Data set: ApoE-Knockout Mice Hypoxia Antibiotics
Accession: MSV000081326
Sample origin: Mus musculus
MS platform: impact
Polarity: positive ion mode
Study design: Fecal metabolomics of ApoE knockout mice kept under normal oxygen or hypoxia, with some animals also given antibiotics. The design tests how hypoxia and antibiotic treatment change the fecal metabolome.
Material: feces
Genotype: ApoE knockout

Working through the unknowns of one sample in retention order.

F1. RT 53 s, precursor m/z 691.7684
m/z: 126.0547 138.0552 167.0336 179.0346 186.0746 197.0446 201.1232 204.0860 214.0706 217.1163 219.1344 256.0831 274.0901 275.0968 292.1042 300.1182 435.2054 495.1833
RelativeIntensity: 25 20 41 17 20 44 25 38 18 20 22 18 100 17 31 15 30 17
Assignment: Small ions: 138.0552 C7H8NO2+, 126.0547 C6H8NO2+. Formula: undetermined. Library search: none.

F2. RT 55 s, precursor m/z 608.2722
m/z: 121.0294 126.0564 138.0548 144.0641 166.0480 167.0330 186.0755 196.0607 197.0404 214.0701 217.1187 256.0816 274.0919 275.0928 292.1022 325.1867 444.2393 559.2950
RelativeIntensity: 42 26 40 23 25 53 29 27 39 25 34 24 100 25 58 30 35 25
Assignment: Small ions: 144.0641 C6H10NO3+, 138.0548 C7H8NO2+. Formula: undetermined. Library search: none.

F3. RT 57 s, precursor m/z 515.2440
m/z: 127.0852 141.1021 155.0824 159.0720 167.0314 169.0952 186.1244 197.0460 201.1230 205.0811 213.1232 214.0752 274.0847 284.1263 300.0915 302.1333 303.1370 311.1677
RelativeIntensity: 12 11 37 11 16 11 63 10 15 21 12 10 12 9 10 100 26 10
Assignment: Likely formula C21H34N6O9 ([M+H]+, ion C21H35N6O9+). Class: Carboxylic acids and derivatives. This scan alone may not settle the call. (p = 0.88).
Peaks:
  127.0852 C6H11N2O+
  141.1021 C7H13N2O+
  169.0952 C6H11N5O+•
  201.1230 C9H17N2O3+
  205.0811 C7H13N2O5+
  213.1232 C10H17N2O3+
  274.0847 C18H12NO2+
  300.0915 C10H14N5O6+
  302.1333 C12H20N3O6+
Candidates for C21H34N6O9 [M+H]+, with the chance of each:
  CC(C)C(NC(=O)C(N)CC(N)=O)C(=O)N1CCCC1C(=O)NCC(=O)NC(CCC(=O)O)C(=O)O (in silico), p=17%
  other, p=83%

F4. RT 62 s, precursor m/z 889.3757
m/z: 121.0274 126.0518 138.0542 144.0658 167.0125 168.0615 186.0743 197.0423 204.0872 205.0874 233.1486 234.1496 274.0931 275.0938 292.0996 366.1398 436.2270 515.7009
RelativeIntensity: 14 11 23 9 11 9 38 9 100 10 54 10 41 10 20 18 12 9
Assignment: Ion formula probably C35H61N4O22+. (p = 0.71).
Peaks:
  121.0274 C7H5O2+
  138.0542 C7H8NO2+
  144.0658 C6H10NO3+
  168.0615 C3H10N3O5+
  204.0872 C11H12N2O2+•
  233.1486 C10H21N2O4+
  274.0931 C14H14N2O4+•
  366.1398 C14H24NO10+

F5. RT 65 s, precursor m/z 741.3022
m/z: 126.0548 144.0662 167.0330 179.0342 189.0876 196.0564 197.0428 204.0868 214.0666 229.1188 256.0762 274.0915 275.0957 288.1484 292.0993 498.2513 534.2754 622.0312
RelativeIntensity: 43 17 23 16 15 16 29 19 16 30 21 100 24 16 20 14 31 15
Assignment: Small ions: 126.0548 C6H8NO2+. Formula: undetermined. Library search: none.

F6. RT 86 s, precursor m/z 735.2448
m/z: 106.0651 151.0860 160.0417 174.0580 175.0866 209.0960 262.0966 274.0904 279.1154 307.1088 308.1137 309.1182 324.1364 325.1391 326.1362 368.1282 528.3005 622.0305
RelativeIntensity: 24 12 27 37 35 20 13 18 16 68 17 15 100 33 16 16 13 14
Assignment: Ion formula probably C32H43N6O10S2+. Class: Carboxylic acids and derivatives. (p = 0.89).
Peaks:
  106.0651 C7H8N+
  151.0860 C8H11N2O+
  160.0417 C6H10NO2S+
  174.0580 C7H12NO2S+
  175.0866 C10H11N2O+
  209.0960 C15H13O+
Candidates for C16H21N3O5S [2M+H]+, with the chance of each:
  CC1(C)SC(C(NC(=O)C(N)c2ccccc2)C(=O)O)NC1C(=O)O, p=30%
  other, p=70%

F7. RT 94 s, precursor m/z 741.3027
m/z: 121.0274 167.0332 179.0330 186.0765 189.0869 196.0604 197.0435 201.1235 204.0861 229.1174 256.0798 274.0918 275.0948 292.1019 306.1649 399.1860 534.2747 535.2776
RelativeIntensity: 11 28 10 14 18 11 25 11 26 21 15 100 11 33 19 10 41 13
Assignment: Tentative formulas, best first: C29H49N4O18+ (100% of fragment height). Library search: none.

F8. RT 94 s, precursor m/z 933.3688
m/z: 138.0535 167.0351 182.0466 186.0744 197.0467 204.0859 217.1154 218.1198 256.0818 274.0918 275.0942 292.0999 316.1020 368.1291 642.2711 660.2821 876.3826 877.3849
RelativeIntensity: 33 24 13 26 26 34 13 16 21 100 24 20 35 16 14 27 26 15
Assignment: Formula: undetermined. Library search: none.

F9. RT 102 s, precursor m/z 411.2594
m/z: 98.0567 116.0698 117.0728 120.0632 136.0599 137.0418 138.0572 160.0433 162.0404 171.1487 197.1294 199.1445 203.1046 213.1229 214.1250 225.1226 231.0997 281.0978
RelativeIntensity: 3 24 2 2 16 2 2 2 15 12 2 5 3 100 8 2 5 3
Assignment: [M+H]+ of C20H34N4O5; a weak lead is CC(C)C(N)C(=O)NC(C(=O)N1CCCC1C(=O)N1CCCC1C(=O)O)C(C)C or something close to it. Class: Polypeptides. (p = 0.60).
Peaks:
  116.0698 C5H10NO2+
  136.0599 C4H10NO4+
  171.1487 C9H19N2O+
  199.1445 C10H19N2O2+
  213.1229 C10H17N2O3+
Candidates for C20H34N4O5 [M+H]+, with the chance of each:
  CC(C)C(N)C(=O)NC(C(=O)N1CCCC1C(=O)N1CCCC1C(=O)O)C(C)C, p=60%
  other, p=40%

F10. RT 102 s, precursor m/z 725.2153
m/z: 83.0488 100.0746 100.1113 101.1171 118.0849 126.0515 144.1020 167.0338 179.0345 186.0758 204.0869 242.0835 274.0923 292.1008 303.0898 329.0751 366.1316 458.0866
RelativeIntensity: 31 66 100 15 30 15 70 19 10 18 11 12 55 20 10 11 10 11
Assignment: Small ions: 144.1020 C7H14NO2+, 118.0849 C5H12NO2+, 100.1113 C6H14N+. Formula: undetermined. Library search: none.

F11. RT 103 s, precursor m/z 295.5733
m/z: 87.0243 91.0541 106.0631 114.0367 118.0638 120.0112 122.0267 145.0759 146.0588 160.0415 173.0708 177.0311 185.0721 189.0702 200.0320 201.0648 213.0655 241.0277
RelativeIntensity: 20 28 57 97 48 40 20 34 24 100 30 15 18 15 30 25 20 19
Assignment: Small ions: 91.0541 C7H7+. Formula: undetermined. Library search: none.

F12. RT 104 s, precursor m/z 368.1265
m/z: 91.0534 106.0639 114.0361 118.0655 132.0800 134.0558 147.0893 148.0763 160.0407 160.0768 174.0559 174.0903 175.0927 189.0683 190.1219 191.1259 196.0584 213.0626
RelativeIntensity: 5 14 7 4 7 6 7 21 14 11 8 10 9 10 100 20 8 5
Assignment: Ion formula probably C16H22N3O5S+. (p = 0.68).
Peaks:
  91.0534 C7H7+
  106.0639 C7H8N+
  114.0361 C5H8NS+
  118.0655 C8H8N+
  132.0800 C9H10N+
  134.0558 C3H8N3O3+
  174.0903 C11H12NO+
  190.1219 C12H16NO+
  196.0584 C9H10NO4+
Candidates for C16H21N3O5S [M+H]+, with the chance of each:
  CC1(C)SC(C(NC(=O)C(N)c2ccccc2)C(=O)O)NC1C(=O)O, p=39%
  CC1(C)SC(C(NC(=O)C(N)c2ccccc2)C2OO2)NC1C(=O)O, p=3%
  CC(C)(S)C(N=CC(NC(=O)C(N)c1ccccc1)C(=O)O)C(=O)O (in silico), p=3%
  other, p=55%

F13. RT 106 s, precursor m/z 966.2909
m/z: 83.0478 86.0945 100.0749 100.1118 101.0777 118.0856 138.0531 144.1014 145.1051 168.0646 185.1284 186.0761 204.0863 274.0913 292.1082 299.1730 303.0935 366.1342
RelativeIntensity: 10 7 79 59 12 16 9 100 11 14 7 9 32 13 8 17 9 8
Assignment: Small ions: 118.0856 C5H12NO2+, 100.1118 C6H14N+. Formula: undetermined. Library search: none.

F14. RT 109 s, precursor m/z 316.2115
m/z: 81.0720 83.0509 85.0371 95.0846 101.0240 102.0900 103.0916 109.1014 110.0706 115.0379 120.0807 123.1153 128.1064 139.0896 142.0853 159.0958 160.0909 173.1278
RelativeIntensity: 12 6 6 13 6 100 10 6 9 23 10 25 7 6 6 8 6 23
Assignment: Likely formula C16H29NO5 ([M+H]+, ion C16H30NO5+). This scan alone may not settle the call. (p = 0.85).
Peaks:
  95.0846 C7H11+
  102.0900 C5H12NO+
  109.1014 C8H13+
  115.0379 C5H7O3+
  120.0807 C8H10N+
  123.1153 C9H15+
  128.1064 C7H14NO+
  142.0853 C7H12NO2+
Candidates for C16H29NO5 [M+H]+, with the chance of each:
  COC(=O)CCC(=O)OCCN1C(C)(C)CC(O)CC1(C)C, p=9%
  CC1(C)CC(OC(=O)CCCC(=O)O)CC(C)(C)N1CCO (in silico), p=3%
  other, p=88%

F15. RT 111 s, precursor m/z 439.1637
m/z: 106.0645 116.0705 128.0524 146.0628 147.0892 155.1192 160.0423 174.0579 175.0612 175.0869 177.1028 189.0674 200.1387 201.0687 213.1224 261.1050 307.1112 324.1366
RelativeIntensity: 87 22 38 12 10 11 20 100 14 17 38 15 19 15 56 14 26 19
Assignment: Likely formula C19H26N4O6S ([M+H]+, ion C19H27N4O6S+). Class: Carboxylic acids and derivatives. This scan alone may not settle the call. (p = 0.79).
Peaks:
  106.0645 C7H8N+
  116.0705 C5H10NO2+
  128.0524 C6H10NS+
  146.0628 C6H12NOS+
  160.0423 C6H10NO2S+
  174.0579 C7H12NO2S+
  175.0869 C10H11N2O+
  189.0674 C7H13N2O2S+
  200.1387 C9H18N3O2+
  213.1224 C10H17N2O3+
  261.1050 C14H17N2OS+
  307.1112 C15H19N2O3S+
  324.1366 C15H22N3O3S+
